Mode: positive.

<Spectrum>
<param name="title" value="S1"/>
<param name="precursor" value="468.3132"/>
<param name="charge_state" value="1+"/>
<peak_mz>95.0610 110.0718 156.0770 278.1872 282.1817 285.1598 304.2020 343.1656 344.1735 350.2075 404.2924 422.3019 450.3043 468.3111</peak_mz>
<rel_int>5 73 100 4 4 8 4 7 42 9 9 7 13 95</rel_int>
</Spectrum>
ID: Neutral losses: H2O to 450.3043. By mass alone: 156.0770 C6H10N3O2+, 95.0610 C5H7N2+. No formula scored well. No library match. RT = 306 s

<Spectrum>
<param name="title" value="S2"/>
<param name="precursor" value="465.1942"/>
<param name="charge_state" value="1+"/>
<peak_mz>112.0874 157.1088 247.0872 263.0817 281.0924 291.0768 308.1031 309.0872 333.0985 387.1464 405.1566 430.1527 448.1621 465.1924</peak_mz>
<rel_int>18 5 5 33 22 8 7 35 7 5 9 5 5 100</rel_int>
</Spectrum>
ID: Neutral losses: C6H6 to 387.1464. By mass alone: 157.1088 C6H13N4O+. No formula scored well. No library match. RT = 306 s

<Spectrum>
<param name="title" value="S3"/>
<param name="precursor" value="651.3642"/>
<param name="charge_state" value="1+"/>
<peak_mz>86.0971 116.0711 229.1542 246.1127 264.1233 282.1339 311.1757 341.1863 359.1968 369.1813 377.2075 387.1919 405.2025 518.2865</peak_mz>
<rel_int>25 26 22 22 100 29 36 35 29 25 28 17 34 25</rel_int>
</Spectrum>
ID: Ion C32H51N4O10+, likely [M+H]+ of C32H50N4O10; structure open. Class: Carboxylic acids and derivatives. Confidence 0.88. RT = 307 s.
Assigned peaks: 518.2865: C27H40N3O7+ (C5H11NO3 lost) | 405.2025: C21H29N2O6+ | 387.1919: C21H27N2O5+ | 377.2075: C20H29N2O5+ | 369.1813: C21H25N2O4+ | 359.1968: C20H27N2O4+ | 341.1863: C20H25N2O3+ | 311.1757: C19H23N2O2+ | 282.1339: C14H20NO5+ | 264.1233: C14H18NO4+ | 246.1127: C14H16NO3+ | 229.1542: C11H21N2O3+ | 116.0711: C5H10NO2+ | 86.0971: C5H12N+

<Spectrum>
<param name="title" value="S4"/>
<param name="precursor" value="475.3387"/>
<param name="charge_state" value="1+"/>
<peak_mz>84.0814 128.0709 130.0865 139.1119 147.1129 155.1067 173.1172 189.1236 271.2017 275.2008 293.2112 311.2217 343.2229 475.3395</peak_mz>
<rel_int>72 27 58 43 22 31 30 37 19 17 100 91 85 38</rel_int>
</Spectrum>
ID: Ion formula probably C24H47N2O7+. Confidence 0.59. RT = 307 s.
Assigned peaks: 475.3395: precursor | 343.2229: C17H31N2O5+ (C7H16O2 lost) | 311.2217: C18H31O4+ (C6H16N2O3 lost) | 271.2017: C14H27N2O3+ | 189.1236: C8H17N2O3+ | 173.1172: C9H17O3+ | 155.1067: C9H15O2+ | 147.1129: C6H15N2O2+ | 139.1119: C9H15O+ | 130.0865: C6H12NO2+ | 128.0709: C6H10NO2+ | 84.0814: C5H10N+

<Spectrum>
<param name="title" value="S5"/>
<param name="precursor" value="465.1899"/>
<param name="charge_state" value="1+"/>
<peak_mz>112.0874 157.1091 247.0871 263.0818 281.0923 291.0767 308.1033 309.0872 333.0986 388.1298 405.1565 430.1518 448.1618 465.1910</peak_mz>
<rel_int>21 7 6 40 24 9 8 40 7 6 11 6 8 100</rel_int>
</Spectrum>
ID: No formula scored well. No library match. RT = 307 s

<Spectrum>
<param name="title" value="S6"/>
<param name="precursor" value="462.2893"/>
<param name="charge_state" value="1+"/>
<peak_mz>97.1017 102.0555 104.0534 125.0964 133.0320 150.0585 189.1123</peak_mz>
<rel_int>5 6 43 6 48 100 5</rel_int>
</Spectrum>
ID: Ion formula probably C23H44NO6S+. Confidence 0.72. RT = 309 s.
Assigned peaks: 189.1123: C9H17O4+ | 150.0585: C5H12NO2S+ | 133.0320: C5H9O2S+ | 125.0964: C8H13O+ | 104.0534: C4H10NS+ | 102.0555: C4H8NO2+ | 97.1017: C7H13+

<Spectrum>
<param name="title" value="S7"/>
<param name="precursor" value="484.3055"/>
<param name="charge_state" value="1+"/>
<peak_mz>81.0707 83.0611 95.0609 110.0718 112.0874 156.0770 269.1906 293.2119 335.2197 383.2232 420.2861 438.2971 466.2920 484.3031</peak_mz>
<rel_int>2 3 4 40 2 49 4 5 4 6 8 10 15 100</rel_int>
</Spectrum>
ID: By mass alone: 156.0770 C6H10N3O2+, 95.0609 C5H7N2+, 83.0611 C4H7N2+. No formula scored well. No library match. RT = 311 s

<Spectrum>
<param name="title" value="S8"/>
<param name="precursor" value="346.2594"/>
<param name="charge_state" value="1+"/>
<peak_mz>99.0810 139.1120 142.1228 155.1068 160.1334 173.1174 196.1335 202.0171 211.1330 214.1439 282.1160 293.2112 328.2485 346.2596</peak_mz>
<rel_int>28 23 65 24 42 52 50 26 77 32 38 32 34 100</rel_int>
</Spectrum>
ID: Ion C18H36NO5+, likely [M+H]+ of C18H35NO5; structure open. Confidence 0.86. RT = 312 s.
Assigned peaks: 346.2596: precursor | 328.2485: C18H34NO4+ (H2O lost) | 293.2112: C18H29O3+ (2 H2O + NH3 lost) | 214.1439: C11H20NO3+ (C7H16O2 lost) | 173.1174: C9H17O3+ (C9H19NO2 lost) | 160.1334: C8H18NO2+ (C10H18O3 lost) | 155.1068: C9H15O2+ (C9H21NO3 lost) | 142.1228: C8H16NO+ | 139.1120: C9H15O+ | 99.0810: C6H11O+

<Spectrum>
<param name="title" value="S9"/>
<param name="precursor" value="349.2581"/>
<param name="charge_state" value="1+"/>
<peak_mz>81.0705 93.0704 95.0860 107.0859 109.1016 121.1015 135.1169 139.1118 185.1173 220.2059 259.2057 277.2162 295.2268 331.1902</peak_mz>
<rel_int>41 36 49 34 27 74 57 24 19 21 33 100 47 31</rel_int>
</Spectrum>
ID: Neutral losses: 3 H2O to 295.2268. By mass alone: 135.1169 C10H15+, 109.1016 C8H13+, 107.0859 C8H11+, 95.0860 C7H11+, 93.0704 C7H9+, 81.0705 C6H9+. No formula scored well. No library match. RT = 313 s

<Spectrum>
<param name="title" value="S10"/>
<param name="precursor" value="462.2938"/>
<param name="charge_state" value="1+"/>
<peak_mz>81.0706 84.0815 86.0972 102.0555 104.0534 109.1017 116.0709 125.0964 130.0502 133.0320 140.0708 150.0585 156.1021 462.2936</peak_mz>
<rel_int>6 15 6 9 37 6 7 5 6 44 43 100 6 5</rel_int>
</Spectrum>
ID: By mass alone: 140.0708 C7H10NO2+, 130.0502 C5H8NO3+, 125.0964 C8H13O+, 116.0709 C5H10NO2+, 109.1017 C8H13+, 102.0555 C4H8NO2+, 86.0972 C5H12N+, 84.0815 C5H10N+, 81.0706 C6H9+. No formula scored well. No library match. RT = 315 s

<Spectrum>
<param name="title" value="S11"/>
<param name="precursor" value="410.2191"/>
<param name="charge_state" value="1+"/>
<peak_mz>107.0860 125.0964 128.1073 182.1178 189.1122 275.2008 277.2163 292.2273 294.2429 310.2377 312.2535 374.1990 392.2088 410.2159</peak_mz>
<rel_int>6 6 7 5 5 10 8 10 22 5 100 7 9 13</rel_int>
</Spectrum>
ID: By mass alone: 128.1073 C7H14NO+, 125.0964 C8H13O+, 107.0860 C8H11+. No formula scored well. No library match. RT = 315 s

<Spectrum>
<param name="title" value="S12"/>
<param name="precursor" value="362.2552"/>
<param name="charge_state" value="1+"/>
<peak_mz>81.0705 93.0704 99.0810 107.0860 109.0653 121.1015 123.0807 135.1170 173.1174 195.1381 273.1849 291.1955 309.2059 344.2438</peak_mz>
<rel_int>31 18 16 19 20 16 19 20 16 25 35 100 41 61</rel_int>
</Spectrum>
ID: Candidate ion formulas, none certain: C18H36NO6+ (score 0.73, explains 96%). The first would be C18H35NO6 as [M+H]+. If C18H36NO6+: peaks explained: 344.2438 C18H34NO5+, 309.2059 C18H29O4+, 291.1955 C18H27O3+, 273.1849 C18H25O2+, 195.1381 C12H19O2+, 173.1174 C9H17O3+, 135.1170 C10H15+, 123.0807 C8H11O+, 109.0653 C7H9O+, 107.0860 C8H11+, 99.0810 C6H11O+, 93.0704 C7H9+, 81.0705 C6H9+. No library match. RT = 315 s

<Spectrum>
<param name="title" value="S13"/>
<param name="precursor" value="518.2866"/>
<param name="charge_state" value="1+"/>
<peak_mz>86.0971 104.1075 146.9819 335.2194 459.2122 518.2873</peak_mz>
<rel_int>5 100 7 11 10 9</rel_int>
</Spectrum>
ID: Ion C23H46NNaO8P+, likely [M+Na]+ of C23H46NO8P; structure open. Class: Glycerophospholipids. Confidence 0.81. RT = 317 s.
Assigned peaks: 518.2873: precursor | 459.2122: C20H37NaO8P+ (C3H9N lost) | 335.2194: C18H32NaO4+ (C5H14NO4P lost) | 146.9819: C2H5NaO4P+ | 104.1075: C5H14NO+ | 86.0971: C5H12N+

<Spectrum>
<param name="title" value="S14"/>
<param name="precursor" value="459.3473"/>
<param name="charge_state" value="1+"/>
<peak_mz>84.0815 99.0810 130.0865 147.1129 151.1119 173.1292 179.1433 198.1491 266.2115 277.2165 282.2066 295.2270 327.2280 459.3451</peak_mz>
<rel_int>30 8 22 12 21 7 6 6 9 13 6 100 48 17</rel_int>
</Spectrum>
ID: By mass alone: 147.1129 C6H15N2O2+, 130.0865 C6H12NO2+, 99.0810 C6H11O+, 84.0815 C5H10N+. No formula scored well. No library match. RT = 318 s

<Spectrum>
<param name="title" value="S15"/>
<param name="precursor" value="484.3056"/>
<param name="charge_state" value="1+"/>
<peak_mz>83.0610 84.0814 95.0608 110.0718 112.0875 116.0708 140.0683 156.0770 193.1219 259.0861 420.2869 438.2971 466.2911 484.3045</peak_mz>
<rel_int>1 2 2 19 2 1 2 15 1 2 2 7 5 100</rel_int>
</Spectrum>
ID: By mass alone: 156.0770 C6H10N3O2+, 116.0708 C5H10NO2+, 95.0608 C5H7N2+, 84.0814 C5H10N+, 83.0610 C4H7N2+. No formula scored well. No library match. RT = 318 s

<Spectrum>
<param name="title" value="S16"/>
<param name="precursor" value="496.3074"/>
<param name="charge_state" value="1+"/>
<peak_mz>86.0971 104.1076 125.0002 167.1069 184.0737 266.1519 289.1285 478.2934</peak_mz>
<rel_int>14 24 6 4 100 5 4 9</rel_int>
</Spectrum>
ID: By mass alone: 104.1076 C5H14NO+, 86.0971 C5H12N+. No formula scored well. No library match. RT = 319 s

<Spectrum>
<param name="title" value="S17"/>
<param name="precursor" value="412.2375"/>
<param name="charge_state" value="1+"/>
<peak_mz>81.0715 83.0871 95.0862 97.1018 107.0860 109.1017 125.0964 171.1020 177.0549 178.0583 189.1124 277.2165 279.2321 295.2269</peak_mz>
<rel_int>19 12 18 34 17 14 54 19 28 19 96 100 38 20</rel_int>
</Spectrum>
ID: Ion formula probably C18H38NO7S+. Confidence 0.72. RT = 320 s.
Assigned peaks: 189.1124: C9H17O4+ | 177.0549: C10H9O3+ | 171.1020: C9H15O3+ | 125.0964: C8H13O+ | 109.1017: C8H13+ | 107.0860: C8H11+ | 97.1018: C7H13+ | 95.0862: C7H11+

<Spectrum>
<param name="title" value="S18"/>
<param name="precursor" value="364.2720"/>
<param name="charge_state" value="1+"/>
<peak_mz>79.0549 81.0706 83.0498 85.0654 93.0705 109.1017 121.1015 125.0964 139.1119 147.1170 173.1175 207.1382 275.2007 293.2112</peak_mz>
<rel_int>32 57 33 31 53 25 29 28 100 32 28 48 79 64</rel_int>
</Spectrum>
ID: A weak lead: FA 18:1;O4, C18H34O6, [M+NH4]+. Confidence 0.71. RT = 321 s.
Assigned peaks: 293.2112: C18H29O3+ (H9NO3 lost) | 275.2007: C18H27O2+ (H11NO4 lost) | 173.1175: C9H17O3+ (C9H21NO3 lost) | 147.1170: C11H15+ | 139.1119: C9H15O+ | 125.0964: C8H13O+ | 109.1017: C8H13+ | 93.0705: C7H9+ | 85.0654: C5H9O+ | 83.0498: C5H7O+ | 81.0706: C6H9+ | 79.0549: C6H7+

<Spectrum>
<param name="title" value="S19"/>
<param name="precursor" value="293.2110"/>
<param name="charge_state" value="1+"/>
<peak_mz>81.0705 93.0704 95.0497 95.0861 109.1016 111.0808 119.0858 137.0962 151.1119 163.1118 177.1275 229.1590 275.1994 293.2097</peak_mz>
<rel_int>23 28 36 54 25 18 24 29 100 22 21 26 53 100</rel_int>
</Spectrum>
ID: By mass alone: 119.0858 C9H11+, 111.0808 C7H11O+, 109.1016 C8H13+, 95.0861 C7H11+, 95.0497 C6H7O+, 93.0704 C7H9+, 81.0705 C6H9+. No formula scored well. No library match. RT = 327 s

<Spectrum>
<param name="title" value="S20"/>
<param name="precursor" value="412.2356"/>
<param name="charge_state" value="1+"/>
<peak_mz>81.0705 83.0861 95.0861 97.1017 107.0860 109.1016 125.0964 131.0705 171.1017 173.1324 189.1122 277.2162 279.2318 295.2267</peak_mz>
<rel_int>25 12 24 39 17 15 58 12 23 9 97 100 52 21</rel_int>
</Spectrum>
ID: Ion formula probably C18H38NO7S+. Confidence 0.72. RT = 328 s.
Assigned peaks: 189.1122: C9H17O4+ | 173.1324: C13H17+ | 171.1017: C9H15O3+ | 131.0705: C6H11O3+ | 125.0964: C8H13O+ | 109.1016: C8H13+ | 107.0860: C8H11+ | 97.1017: C7H13+ | 95.0861: C7H11+ | 83.0861: C6H11+ | 81.0705: C6H9+

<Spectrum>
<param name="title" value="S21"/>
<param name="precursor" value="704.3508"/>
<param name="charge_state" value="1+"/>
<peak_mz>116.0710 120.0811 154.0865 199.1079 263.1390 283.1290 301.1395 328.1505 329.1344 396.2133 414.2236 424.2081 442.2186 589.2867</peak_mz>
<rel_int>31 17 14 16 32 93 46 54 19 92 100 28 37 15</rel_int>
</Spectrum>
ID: By mass alone: 120.0811 C8H10N+, 116.0710 C5H10NO2+. No formula scored well. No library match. RT = 329 s

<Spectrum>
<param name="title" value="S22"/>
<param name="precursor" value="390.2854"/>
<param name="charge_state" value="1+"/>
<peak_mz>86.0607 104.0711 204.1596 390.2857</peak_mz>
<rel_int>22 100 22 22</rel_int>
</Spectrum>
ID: Ion C20H40NO6+, likely [M+H]+ of C20H39NO6; structure open. This scan alone may not settle the call. Confidence 0.87. RT = 330 s.
Assigned peaks: 390.2857: precursor | 204.1596: C10H22NO3+ (C10H18O3 lost) | 104.0711: C4H10NO2+ | 86.0607: C4H8NO+
Ranked candidates for C20H39NO6 [M+H]+: O=C(O)CNC(=O)CCCCCCCC(O)C(O)CCCCCCCCO (in silico): 0.10 | something else: 0.90

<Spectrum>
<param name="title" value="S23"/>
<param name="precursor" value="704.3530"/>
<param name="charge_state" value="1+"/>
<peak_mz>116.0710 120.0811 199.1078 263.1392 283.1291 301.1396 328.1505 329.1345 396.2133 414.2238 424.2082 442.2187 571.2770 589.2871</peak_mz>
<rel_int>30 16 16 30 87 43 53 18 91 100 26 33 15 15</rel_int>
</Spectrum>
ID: By mass alone: 120.0811 C8H10N+, 116.0710 C5H10NO2+. No formula scored well. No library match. RT = 330 s

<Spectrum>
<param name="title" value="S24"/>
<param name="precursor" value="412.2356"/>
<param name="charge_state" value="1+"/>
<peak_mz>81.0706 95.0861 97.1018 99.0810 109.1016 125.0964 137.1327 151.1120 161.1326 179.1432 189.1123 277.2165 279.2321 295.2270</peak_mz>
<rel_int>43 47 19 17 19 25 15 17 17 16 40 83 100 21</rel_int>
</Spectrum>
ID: Ion formula probably C18H38NO7S+. Confidence 0.72. RT = 333 s.
Assigned peaks: 189.1123: C9H17O4+ | 179.1432: C12H19O+ | 161.1326: C12H17+ | 151.1120: C10H15O+ | 137.1327: C10H17+ | 125.0964: C8H13O+ | 109.1016: C8H13+ | 99.0810: C6H11O+ | 97.1018: C7H13+ | 95.0861: C7H11+ | 81.0706: C6H9+

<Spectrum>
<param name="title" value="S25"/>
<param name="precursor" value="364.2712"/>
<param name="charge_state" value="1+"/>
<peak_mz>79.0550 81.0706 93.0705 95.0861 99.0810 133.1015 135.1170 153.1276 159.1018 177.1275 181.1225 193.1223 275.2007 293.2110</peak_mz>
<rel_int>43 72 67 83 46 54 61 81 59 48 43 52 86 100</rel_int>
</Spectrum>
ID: Ion formula probably C18H38NO6+. Confidence 0.58. RT = 334 s.
Assigned peaks: 293.2110: C18H29O3+ (H9NO3 lost) | 275.2007: C18H27O2+ (H11NO4 lost) | 193.1223: C12H17O2+ (C6H21NO4 lost) | 181.1225: C11H17O2+ (C7H21NO4 lost) | 177.1275: C12H17O+ (C6H21NO5 lost) | 159.1018: C8H15O3+ | 153.1276: C10H17O+ | 135.1170: C10H15+ | 133.1015: C10H13+ | 99.0810: C6H11O+ | 95.0861: C7H11+ | 93.0705: C7H9+ | 81.0706: C6H9+ | 79.0550: C6H7+

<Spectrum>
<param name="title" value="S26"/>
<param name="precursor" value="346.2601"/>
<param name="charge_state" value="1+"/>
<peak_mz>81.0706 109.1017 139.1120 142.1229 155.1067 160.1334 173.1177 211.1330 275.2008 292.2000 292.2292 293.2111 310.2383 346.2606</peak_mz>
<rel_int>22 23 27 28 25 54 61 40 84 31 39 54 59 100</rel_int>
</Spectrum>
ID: Ion formula probably C18H36NO5+. Confidence 0.81. RT = 334 s.
Assigned peaks: 346.2606: precursor | 310.2383: C18H32NO3+ (2 H2O lost) | 293.2111: C18H29O3+ (2 H2O + NH3 lost) | 292.2292: C18H30NO2+ (3 H2O lost) | 275.2008: C18H27O2+ (H9NO3 lost) | 173.1177: C9H17O3+ (C9H19NO2 lost) | 160.1334: C8H18NO2+ (C10H18O3 lost) | 155.1067: C9H15O2+ (C9H21NO3 lost) | 142.1229: C8H16NO+ | 139.1120: C9H15O+ | 109.1017: C8H13+ | 81.0706: C6H9+

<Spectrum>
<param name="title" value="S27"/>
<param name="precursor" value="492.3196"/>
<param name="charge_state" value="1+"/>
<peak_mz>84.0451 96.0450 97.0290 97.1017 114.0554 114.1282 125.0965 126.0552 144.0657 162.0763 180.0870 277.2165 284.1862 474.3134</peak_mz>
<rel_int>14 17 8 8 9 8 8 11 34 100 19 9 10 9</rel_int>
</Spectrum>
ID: By mass alone: 144.0657 C6H10NO3+, 126.0552 C6H8NO2+, 125.0965 C8H13O+, 114.1282 C7H16N+, 114.0554 C5H8NO2+, 97.1017 C7H13+, 97.0290 C5H5O2+, 96.0450 C5H6NO+, 84.0451 C4H6NO+. No formula scored well. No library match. RT = 339 s

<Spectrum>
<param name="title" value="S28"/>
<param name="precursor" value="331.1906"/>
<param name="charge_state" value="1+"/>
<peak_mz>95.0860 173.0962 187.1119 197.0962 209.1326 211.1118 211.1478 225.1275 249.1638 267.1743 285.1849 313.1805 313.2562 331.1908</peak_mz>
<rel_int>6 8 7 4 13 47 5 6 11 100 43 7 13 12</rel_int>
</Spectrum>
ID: Tentatively 15-Hydroxy-7-oxodehydroabietic acid, CC(C)(O)c1ccc2c(c1)C(=O)CC1C(C)(C(=O)O)CCCC21C or a related isomer (C20H26O4, [M+H]+). Class: Prenol lipids. Confidence 0.67. RT = 344 s.
Assigned peaks: 331.1908: precursor | 313.1805: C20H25O3+ (H2O lost) | 285.1849: C19H25O2+ (CH2O2 lost) | 267.1743: C19H23O+ (CH2O2 + H2O lost) | 249.1638: C19H21+ (CH6O4 lost) | 225.1275: C16H17O+ (C4H10O3 lost) | 211.1478: C16H19+ (C4H8O4 lost) | 211.1118: C15H15O+ (C5H12O3 lost) | 209.1326: C16H17+ (C4H10O4 lost) | 197.0962: C14H13O+ (C6H14O3 lost) | 187.1119: C13H15O+ (C7H12O3 lost) | 173.0962: C12H13O+ (C8H14O3 lost) | 95.0860: C7H11+
Ranked candidates for C20H26O4 [M+H]+: 15-Hydroxy-7-oxodehydroabietic acid, CC(C)(O)c1ccc2c(c1)C(=O)CC1C(C)(C(=O)O)CCCC21C: 0.24 | C=C(CO)c1ccc2c(c1)C(O)CC1C(C)(C(=O)O)CCCC21C: 0.12 | something else: 0.64

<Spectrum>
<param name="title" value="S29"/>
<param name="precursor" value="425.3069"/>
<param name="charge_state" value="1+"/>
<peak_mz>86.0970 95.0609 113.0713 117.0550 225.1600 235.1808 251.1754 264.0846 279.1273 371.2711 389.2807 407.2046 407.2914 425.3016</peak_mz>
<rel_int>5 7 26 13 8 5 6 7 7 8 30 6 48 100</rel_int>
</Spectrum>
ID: By mass alone: 117.0550 C5H9O3+, 113.0713 C5H9N2O+, 95.0609 C5H7N2+, 86.0970 C5H12N+. No formula scored well. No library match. RT = 347 s

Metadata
Organism or sample type: Mus musculus
Mass spectrometer: Q Exactive
Preparation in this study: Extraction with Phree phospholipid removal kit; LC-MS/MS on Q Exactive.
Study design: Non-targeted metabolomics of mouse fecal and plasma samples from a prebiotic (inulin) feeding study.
Extract: Phree phospholipid removal kit
Treatment: inulin prebiotic
Material: feces
Title: Plasma and Fecal Samples
Tags: metabolomics, plasma
